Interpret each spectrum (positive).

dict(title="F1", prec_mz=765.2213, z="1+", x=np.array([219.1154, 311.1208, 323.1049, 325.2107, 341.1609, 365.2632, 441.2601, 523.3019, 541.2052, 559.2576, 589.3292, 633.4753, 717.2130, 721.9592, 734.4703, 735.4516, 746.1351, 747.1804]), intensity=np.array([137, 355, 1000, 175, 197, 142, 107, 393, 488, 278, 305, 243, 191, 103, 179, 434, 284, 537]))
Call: Best ion formula, uncertain: C33H42NaO19+. Some main peaks are unassigned, so the spectrum may be mixed. RT 41.8 min. Collision energy 35.

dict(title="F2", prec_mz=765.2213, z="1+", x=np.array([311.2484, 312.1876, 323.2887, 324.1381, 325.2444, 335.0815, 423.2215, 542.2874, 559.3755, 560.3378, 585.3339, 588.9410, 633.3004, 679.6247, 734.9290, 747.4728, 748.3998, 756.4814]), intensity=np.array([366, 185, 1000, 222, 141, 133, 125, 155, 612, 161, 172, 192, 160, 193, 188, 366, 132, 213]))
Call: Best ion formula, uncertain: C33H42NaO19+. This scan alone may not settle the call. Some main peaks are unassigned, so the spectrum may be mixed. RT 41.8 min. Collision energy 35.

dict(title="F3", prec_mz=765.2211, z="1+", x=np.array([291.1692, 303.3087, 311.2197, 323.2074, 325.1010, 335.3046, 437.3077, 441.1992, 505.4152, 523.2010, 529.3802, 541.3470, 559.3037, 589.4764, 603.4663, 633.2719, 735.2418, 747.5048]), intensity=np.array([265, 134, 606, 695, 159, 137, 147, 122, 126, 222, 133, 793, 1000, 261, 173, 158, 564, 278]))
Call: Best ion formula, uncertain: C33H42NaO19+. This scan alone may not settle the call. Some main peaks are unassigned, so the spectrum may be mixed. RT 41.9 min. Collision energy 35.

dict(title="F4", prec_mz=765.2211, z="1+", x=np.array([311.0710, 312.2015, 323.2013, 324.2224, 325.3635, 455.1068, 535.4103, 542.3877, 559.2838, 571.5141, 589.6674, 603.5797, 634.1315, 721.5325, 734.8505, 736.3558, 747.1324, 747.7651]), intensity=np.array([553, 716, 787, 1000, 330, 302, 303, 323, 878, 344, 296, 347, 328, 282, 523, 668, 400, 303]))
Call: Best ion formula, uncertain: C33H42NaO19+. This scan alone may not settle the call. Some main peaks are unassigned, so the spectrum may be mixed. RT 41.9 min. Collision energy 35.

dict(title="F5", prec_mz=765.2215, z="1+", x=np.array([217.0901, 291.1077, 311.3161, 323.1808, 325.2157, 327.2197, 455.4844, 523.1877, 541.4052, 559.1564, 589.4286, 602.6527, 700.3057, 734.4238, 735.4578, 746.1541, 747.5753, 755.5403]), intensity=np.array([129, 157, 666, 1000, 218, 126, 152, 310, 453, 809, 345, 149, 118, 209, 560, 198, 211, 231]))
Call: Best ion formula, uncertain: C33H42NaO19+. This scan alone may not settle the call. Some main peaks are unassigned, so the spectrum may be mixed. RT 41.9 min. Collision energy 35.

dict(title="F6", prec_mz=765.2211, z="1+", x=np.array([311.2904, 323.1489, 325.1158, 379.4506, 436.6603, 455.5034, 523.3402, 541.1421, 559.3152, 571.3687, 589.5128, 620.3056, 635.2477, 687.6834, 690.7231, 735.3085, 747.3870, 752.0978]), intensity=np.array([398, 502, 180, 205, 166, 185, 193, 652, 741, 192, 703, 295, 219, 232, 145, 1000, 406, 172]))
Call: Best ion formula, uncertain: C33H42NaO19+. This scan alone may not settle the call. Some main peaks are unassigned, so the spectrum may be mixed. RT 41.9 min. Collision energy 35.

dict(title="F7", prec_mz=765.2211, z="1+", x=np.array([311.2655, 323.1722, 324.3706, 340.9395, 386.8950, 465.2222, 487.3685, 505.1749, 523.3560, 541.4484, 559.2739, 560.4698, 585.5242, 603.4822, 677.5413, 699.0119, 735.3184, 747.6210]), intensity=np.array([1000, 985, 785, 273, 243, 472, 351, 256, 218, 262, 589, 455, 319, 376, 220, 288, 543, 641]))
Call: Best ion formula, uncertain: C33H42NaO19+. This scan alone may not settle the call. Some main peaks are unassigned, so the spectrum may be mixed. RT 41.9 min. Collision energy 35.

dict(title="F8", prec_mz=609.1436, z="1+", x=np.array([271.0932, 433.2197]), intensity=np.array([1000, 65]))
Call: Best ion formula, uncertain: C27H29O16+. This scan alone may not settle the call. Some main peaks are unassigned, so the spectrum may be mixed. RT 42.0 min. Collision energy 35.

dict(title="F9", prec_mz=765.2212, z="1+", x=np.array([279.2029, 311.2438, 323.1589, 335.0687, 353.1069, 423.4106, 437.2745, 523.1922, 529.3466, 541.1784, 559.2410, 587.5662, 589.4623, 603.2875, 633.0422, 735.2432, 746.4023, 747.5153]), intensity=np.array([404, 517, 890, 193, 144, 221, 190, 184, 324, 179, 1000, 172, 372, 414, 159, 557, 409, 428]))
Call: Best ion formula, uncertain: C33H42NaO19+. This scan alone may not settle the call. Some main peaks are unassigned, so the spectrum may be mixed. RT 42.0 min. Collision energy 35.

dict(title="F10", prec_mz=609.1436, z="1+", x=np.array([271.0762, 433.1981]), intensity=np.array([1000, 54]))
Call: Best ion formula, uncertain: C27H29O16+. This scan alone may not settle the call. Confidence 0.83. RT 42.0 min. Collision energy 35.
Ranked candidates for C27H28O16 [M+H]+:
O=C(O)C1OC(Oc2cc3oc(-c4ccccc4)cc(=O)c3c(O)c2OC2OC(CO)C(O)C(O)C2O)C(O)C(O)C1O (0.13)
Apigenin 7-glucuronosyl-glucoside, O=C(O)C1OC(OCC2OC(Oc3cc(O)c4c(=O)cc(-c5ccc(O)cc5)oc4c3)C(O)C(O)C2O)C(O)C(O)C1O (0.07)
O=C(OC1OC(CO)C(O)C(O)C1O)C1OC(Oc2cc(O)c3c(=O)cc(-c4ccc(O)cc4)oc3c2)C(O)C(O)C1O (0.03)
other (0.77)
Annotated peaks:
271.0762 C19H11O2+

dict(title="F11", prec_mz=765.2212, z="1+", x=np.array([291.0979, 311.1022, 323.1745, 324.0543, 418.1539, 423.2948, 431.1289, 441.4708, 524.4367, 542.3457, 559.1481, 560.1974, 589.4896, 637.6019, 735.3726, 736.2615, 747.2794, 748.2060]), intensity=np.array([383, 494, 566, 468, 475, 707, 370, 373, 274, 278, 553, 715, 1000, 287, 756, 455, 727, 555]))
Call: Best ion formula, uncertain: C33H42NaO19+. This scan alone may not settle the call. Some main peaks are unassigned, so the spectrum may be mixed. RT 42.0 min. Collision energy 35.

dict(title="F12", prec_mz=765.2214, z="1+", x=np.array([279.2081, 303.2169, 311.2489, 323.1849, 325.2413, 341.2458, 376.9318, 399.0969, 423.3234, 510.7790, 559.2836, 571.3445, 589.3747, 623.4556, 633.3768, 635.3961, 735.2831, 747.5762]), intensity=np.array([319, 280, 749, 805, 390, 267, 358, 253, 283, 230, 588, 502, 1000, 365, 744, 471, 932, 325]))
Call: Best ion formula, uncertain: C33H42NaO19+. This scan alone may not settle the call. Some main peaks are unassigned, so the spectrum may be mixed. RT 42.0 min. Collision energy 35.

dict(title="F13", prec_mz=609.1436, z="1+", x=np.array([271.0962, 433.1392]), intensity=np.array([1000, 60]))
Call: Best ion formula, uncertain: C27H29O16+. This scan alone may not settle the call. Confidence 0.83. RT 42.0 min. Collision energy 35.
Ranked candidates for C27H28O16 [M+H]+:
O=C(O)C1OC(Oc2cc3oc(-c4ccccc4)cc(=O)c3c(O)c2OC2OC(CO)C(O)C(O)C2O)C(O)C(O)C1O (0.13)
Apigenin 7-glucuronosyl-glucoside, O=C(O)C1OC(OCC2OC(Oc3cc(O)c4c(=O)cc(-c5ccc(O)cc5)oc4c3)C(O)C(O)C2O)C(O)C(O)C1O (0.07)
O=C(OC1OC(CO)C(O)C(O)C1O)C1OC(Oc2cc(O)c3c(=O)cc(-c4ccc(O)cc4)oc3c2)C(O)C(O)C1O (0.03)
other (0.77)
Annotated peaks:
271.0962 C16H15O4+

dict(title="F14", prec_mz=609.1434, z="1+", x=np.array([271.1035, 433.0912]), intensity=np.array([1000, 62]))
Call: Best ion formula, uncertain: C27H29O16+. This scan alone may not settle the call. Confidence 0.83. RT 42.0 min. Collision energy 35.
Ranked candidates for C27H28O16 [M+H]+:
O=C(O)C1OC(Oc2cc3oc(-c4ccccc4)cc(=O)c3c(O)c2OC2OC(CO)C(O)C(O)C2O)C(O)C(O)C1O (0.13)
Apigenin 7-glucuronosyl-glucoside, O=C(O)C1OC(OCC2OC(Oc3cc(O)c4c(=O)cc(-c5ccc(O)cc5)oc4c3)C(O)C(O)C2O)C(O)C(O)C1O (0.07)
O=C(OC1OC(CO)C(O)C(O)C1O)C1OC(Oc2cc(O)c3c(=O)cc(-c4ccc(O)cc4)oc3c2)C(O)C(O)C1O (0.03)
other (0.77)
Annotated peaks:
271.1035 C9H19O9+
433.0912 C24H17O8+

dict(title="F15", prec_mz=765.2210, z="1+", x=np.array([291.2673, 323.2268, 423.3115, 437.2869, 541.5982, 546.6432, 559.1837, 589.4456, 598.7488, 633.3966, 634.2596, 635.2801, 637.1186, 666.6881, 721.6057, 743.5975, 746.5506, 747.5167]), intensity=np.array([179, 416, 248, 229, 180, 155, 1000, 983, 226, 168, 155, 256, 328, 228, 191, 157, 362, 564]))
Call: Best ion formula, uncertain: C33H42NaO19+. This scan alone may not settle the call. Some main peaks are unassigned, so the spectrum may be mixed. RT 42.0 min. Collision energy 35.

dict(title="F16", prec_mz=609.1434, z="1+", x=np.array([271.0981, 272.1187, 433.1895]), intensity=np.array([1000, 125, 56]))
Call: Best ion formula, uncertain: C27H29O16+. This scan alone may not settle the call. RT 42.1 min. Collision energy 35.

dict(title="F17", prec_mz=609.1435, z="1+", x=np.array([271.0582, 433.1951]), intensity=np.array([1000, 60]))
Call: Best ion formula, uncertain: C27H29O16+. This scan alone may not settle the call. RT 42.1 min. Collision energy 35.

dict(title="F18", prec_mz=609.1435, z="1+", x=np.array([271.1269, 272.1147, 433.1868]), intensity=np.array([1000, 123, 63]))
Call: Composition C27H29O16+; not identified further. This scan alone may not settle the call. Some main peaks are unassigned, so the spectrum may be mixed. RT 42.1 min. Collision energy 35.

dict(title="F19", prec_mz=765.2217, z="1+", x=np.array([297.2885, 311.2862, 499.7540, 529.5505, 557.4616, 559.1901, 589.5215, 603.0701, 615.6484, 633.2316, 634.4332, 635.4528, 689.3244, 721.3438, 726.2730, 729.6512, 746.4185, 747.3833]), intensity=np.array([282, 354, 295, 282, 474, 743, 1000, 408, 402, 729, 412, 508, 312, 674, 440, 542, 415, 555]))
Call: Best ion formula, uncertain: C33H42NaO19+. This scan alone may not settle the call. Some main peaks are unassigned, so the spectrum may be mixed. RT 42.1 min. Collision energy 35.

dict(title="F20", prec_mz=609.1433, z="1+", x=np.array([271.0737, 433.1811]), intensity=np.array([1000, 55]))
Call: Composition C27H29O16+; not identified further. This scan alone may not settle the call. RT 42.1 min. Collision energy 35.

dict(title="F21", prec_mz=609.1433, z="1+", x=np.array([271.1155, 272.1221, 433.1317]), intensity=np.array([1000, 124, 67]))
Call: Composition C27H29O16+; not identified further. This scan alone may not settle the call. RT 42.1 min. Collision energy 35.

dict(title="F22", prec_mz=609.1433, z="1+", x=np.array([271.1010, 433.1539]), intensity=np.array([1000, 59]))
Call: Composition C27H29O16+; not identified further. This scan alone may not settle the call. RT 42.2 min. Collision energy 35.

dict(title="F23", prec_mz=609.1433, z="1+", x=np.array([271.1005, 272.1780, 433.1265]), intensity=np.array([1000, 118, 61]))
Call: Composition C27H29O16+; not identified further. This scan alone may not settle the call. RT 42.2 min. Collision energy 35.

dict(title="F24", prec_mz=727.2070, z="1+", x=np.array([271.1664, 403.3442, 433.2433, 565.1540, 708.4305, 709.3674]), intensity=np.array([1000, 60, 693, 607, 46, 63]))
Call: Ranked ion formulas (unconfirmed): C24H43N2O21S+, score 0.54. Assuming C24H43N2O21S+: assigned ions: 565.1540 C18H33N2O16S+, 433.2433 C21H37O9+, 271.1664 C13H23N2O4+. Mass differences fit C6H10O5 to 565.1540. RT 42.2 min. Collision energy 35.

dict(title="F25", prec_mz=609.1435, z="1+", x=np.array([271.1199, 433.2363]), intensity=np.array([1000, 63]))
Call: Composition C27H29O16+; not identified further. This scan alone may not settle the call. RT 42.2 min. Collision energy 35.

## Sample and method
Listed for the study as a whole: Petroselinum crispum, blank sample
MS platform: LTQ-FT (Thermo Fisher Scientific)
Sample: cultivar: Paramount; treatment: cultivation shelf grown, 15N labeled; organism: Petroselinum crispum; tissue: root
Data set: LC-MS analysis of parsley
